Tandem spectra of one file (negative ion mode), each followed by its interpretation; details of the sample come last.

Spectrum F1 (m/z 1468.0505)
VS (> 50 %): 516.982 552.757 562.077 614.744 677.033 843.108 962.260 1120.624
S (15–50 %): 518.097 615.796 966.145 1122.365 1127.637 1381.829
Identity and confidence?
Best ion formula, uncertain: C79H153O19P2-. Some main peaks are unassigned, so the spectrum may be mixed. Elutes at 4710 s. Energy setting: 35.

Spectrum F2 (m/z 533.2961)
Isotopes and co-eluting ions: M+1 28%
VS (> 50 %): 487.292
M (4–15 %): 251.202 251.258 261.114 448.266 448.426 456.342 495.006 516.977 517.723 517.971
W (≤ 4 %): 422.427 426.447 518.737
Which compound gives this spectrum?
Best ion formula, uncertain: C26H45O11-. Confidence 0.70. Elutes at 4721 s. Energy setting: 35.
Assigned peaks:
  487.292 C25H43O9- (CH2O2 lost)
  261.114 C15H17O4-
  251.202 C16H27O2-

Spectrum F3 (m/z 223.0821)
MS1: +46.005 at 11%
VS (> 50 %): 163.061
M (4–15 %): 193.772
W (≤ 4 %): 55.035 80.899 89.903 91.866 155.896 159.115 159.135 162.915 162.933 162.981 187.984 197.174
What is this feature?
Best ion formula, uncertain: C8H15O7-. Confidence 0.77. Elutes at 4765 s. Energy setting: 35.
Assigned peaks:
  163.061 C6H11O5- (C2H4O2 lost)

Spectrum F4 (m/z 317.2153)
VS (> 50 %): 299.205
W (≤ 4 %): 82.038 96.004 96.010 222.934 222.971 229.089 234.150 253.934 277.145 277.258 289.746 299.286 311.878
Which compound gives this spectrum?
Best ion formula, uncertain: C17H33O3S-. Confidence 0.63. Elutes at 4769 s. Energy setting: 35.
Assigned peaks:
  299.205 C17H31O2S- (H2O lost)

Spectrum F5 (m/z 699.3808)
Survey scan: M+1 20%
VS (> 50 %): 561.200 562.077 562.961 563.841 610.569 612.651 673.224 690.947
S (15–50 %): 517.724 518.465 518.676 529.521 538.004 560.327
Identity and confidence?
Best ion formula, uncertain: C32H59O16-. Some main peaks are unassigned, so the spectrum may be mixed. Elutes at 4783 s. Energy setting: 35.

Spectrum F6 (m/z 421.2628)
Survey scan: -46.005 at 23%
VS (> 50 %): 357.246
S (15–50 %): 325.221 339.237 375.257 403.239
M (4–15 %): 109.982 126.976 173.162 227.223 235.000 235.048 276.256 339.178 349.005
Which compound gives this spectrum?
Neutral losses: CH2O2 to 375.257, CH2O2 + H2O to 357.246. Formula: undetermined. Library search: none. Elutes at 4871 s. Energy setting: 35.

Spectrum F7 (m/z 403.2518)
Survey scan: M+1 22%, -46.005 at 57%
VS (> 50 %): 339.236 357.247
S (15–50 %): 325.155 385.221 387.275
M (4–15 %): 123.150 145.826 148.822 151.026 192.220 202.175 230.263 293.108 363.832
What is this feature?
Neutral losses: CH2O2 to 357.247, CH2O2 + H2O to 339.236. Formula: undetermined. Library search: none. Elutes at 4874 s. Energy setting: 35.

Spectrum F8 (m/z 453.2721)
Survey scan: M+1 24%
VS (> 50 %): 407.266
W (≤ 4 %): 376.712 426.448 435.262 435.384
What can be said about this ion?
Best ion formula, uncertain: C22H37N4O6-. Confidence 0.64. Elutes at 4882 s. Energy setting: 35.
Assigned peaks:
  407.266 C21H35N4O4- (CH2O2 lost)

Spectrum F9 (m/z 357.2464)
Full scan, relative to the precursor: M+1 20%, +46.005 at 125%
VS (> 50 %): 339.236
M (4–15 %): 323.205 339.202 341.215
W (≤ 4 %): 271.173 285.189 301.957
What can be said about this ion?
Neutral losses: H2O to 339.236. Ranked ion formulas (unconfirmed): C20H37O3S- (score 0.82, explains 84%). If right, neutral C20H38O3S, [M-H]-. If C20H37O3S-: fragment formulas: 341.215 C19H33O3S-, 339.236 C20H35O2S-, 323.205 C19H31O2S-. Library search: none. Elutes at 4893 s. Energy setting: 35.

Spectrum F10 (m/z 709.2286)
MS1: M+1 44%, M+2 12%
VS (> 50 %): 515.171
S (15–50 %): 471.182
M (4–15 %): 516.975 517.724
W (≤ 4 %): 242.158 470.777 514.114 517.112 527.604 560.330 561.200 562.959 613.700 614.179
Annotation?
Best ion formula, uncertain: C40H37O12-. Confidence 0.59. Elutes at 4911 s. Energy setting: 35.
Assigned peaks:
  515.171 C30H27O8-
  471.182 C29H27O6-

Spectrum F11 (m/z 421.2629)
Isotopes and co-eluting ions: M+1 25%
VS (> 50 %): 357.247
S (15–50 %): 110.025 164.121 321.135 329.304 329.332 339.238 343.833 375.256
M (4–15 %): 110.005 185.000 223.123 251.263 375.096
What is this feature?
Neutral losses: CH2O2 + H2O to 357.247. Formula: undetermined. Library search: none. Elutes at 4933 s. Energy setting: 35.

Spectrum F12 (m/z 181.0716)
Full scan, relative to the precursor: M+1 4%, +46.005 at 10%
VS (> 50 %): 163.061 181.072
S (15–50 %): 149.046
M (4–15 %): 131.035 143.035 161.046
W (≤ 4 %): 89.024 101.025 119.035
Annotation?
Likely Mannitol, OCC(O)C(O)C(O)C(O)CO or a close isomer (C6H14O6, [M-H]-). Likely class: Organooxygen compounds. Confidence 0.89. Elutes at 4980 s. Energy setting: 35.
Assigned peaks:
  181.072 C6H13O6- precursor
  163.061 C6H11O5- (H2O lost)
  149.046 C5H9O5- (CH4O lost)
  131.035 C5H7O4- (CH6O2 lost)
  119.035 C4H7O4- (C2H6O2 lost)
  89.024 C3H5O3- (C3H8O3 lost)
Ranked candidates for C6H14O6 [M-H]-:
  Mannitol, OCC(O)C(O)C(O)C(O)CO: 0.89
  none of these: 0.11

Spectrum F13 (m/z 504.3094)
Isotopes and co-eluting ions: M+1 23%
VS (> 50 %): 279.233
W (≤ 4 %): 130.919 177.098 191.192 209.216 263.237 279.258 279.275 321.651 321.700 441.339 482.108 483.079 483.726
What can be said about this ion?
Best ion formula, uncertain: C25H47NO7P-. Confidence 0.55. Elutes at 4984 s. Energy setting: 35.
Assigned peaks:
  279.233 C18H31O2-
Ranked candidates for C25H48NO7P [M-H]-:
  CCCCCC=CCC=CCCCCCCCC(=O)OC(CO)COP(=O)(O)OCCN(C)C: 0.30
  none of these: 0.70

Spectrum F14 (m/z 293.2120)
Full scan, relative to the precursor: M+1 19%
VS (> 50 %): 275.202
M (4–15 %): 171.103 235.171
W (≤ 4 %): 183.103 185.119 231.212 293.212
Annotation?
Tentatively the lipid FA 18:3;O (C18H30O3, [M-H]-). Confidence 0.59. Elutes at 4992 s. Energy setting: 35.
Assigned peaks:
  293.212 C18H29O3- precursor
  275.202 C18H27O2- (H2O lost)
  235.171 C15H23O2- (C3H6O lost)
  171.103 C9H15O3-

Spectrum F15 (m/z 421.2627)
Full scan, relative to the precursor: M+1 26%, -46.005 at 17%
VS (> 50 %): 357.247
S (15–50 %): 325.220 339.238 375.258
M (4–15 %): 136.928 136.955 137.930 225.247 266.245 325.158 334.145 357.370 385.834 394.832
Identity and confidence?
Neutral losses: CH2O2 to 375.258, CH2O2 + H2O to 357.247. Formula: undetermined. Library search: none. Elutes at 5111 s. Energy setting: 35.

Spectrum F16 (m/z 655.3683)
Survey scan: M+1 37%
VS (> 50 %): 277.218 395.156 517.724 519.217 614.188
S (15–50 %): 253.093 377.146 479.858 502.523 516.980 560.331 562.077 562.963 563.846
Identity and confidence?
Best ion formula, uncertain: C34H55O12-. Some main peaks are unassigned, so the spectrum may be mixed. Elutes at 5155 s. Energy setting: 35.

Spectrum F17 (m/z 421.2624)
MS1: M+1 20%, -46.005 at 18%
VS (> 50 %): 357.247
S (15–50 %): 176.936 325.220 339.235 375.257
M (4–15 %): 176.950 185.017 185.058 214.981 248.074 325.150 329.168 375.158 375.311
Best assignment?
Neutral losses: CH2O2 to 375.257, CH2O2 + H2O to 357.247. Formula: undetermined. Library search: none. Elutes at 5170 s. Energy setting: 35.

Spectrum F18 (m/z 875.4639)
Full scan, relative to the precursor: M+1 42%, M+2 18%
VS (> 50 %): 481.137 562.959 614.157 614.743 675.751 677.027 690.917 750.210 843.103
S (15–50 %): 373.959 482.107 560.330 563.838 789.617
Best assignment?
Best ion formula, uncertain: C43H71O18-. A better scan would help confirm this. Some main peaks are unassigned, so the spectrum may be mixed. Elutes at 5177 s. Energy setting: 35.

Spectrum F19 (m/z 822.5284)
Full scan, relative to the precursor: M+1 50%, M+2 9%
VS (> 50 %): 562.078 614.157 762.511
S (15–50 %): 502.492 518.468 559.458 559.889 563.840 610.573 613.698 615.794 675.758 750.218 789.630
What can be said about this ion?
Best ion formula, uncertain: C45H77NO10P-. Some main peaks are unassigned, so the spectrum may be mixed. Elutes at 5184 s. Energy setting: 35.

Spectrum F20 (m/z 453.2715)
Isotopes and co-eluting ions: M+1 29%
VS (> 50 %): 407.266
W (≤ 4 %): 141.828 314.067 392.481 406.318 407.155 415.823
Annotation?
Neutral losses: CH2O2 to 407.266. Ranked ion formulas (unconfirmed): C22H37N4O6- (score 0.45, explains 60%). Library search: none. Elutes at 5206 s. Energy setting: 35.

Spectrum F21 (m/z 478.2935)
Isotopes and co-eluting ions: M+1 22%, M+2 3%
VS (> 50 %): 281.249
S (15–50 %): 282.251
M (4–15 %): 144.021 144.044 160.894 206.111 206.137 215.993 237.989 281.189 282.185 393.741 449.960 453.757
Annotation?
Probably LPE 18:1, C23H46NO7P, as [M-H]-. Confidence 0.77. Elutes at 5225 s. Energy setting: 35.
Assigned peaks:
  282.185 C12H29NO4P-
  281.249 C18H33O2-
  281.189 C13H30O4P-
  144.044 C2H11NO4P-

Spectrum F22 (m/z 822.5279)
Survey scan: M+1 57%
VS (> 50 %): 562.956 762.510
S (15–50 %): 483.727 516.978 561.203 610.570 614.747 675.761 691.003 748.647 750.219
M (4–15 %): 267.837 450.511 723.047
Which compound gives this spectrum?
Best ion formula, uncertain: C45H77NO10P-. Some main peaks are unassigned, so the spectrum may be mixed. Elutes at 5233 s. Energy setting: 35.

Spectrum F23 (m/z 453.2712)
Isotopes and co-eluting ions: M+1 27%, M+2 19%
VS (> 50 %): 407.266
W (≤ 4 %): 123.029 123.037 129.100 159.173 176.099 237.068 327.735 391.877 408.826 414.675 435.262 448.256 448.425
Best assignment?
Neutral losses: CH2O2 to 407.266. Ranked ion formulas (unconfirmed): C22H37N4O6- (score 0.39, explains 46%). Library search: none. Elutes at 5258 s. Energy setting: 35.

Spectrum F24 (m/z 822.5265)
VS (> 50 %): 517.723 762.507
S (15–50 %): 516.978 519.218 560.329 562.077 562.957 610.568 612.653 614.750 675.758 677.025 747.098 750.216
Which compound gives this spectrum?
Best ion formula, uncertain: C45H77NO10P-. A better scan would help confirm this. Some main peaks are unassigned, so the spectrum may be mixed. Elutes at 5284 s. Energy setting: 35.

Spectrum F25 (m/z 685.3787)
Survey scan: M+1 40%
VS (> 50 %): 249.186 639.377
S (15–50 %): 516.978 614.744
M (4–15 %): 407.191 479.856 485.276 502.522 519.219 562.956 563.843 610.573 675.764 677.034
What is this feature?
Best ion formula, uncertain: C35H57O13-. Confidence 0.59. Elutes at 5310 s. Energy setting: 35.
Assigned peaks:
  639.377 C34H55O11- (CH2O2 lost)
  485.276 C25H41O9-
  407.191 C18H31O10-
  249.186 C16H25O2-

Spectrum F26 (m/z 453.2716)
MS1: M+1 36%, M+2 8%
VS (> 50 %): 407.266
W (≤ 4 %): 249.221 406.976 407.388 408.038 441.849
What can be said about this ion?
Neutral losses: CH2O2 to 407.266. Ranked ion formulas (unconfirmed): C22H37N4O6- (score 0.43, explains 71%). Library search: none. Elutes at 5317 s. Energy setting: 35.

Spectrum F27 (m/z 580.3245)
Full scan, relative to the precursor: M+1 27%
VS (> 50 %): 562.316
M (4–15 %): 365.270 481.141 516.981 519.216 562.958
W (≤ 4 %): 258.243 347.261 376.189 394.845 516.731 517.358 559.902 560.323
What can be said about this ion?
Neutral losses: H2O to 562.316. Ranked ion formulas (unconfirmed): C27H51NO10P- (score 0.78, explains 41%). If right, neutral C27H52NO10P, [M-H]-. If C27H51NO10P-: peaks explained: 562.316 C27H49NO9P-, 365.270 C22H37O4-. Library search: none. Elutes at 5328 s. Energy setting: 35.

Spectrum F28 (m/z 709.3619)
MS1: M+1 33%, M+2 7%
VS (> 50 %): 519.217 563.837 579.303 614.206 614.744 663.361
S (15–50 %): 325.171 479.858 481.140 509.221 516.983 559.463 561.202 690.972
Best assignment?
Formula: undetermined. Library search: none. Elutes at 5343 s. Energy setting: 35.

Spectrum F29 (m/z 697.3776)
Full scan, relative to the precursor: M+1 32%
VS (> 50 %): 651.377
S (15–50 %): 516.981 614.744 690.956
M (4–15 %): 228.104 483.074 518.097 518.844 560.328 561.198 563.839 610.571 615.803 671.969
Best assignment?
Ranked ion formulas (unconfirmed): C36H57O13- (score 0.19, explains 18%). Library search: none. Elutes at 5347 s. Energy setting: 35.

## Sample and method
Listed for the study as a whole: Petroselinum crispum, blank sample
Mass spectrometer: LTQ-FT (Thermo Fisher Scientific)
Sample: organism: Petroselinum crispum; tissue: shoot; cultivar: Paramount
Dataset: LC-MS analysis of parsley
Accession: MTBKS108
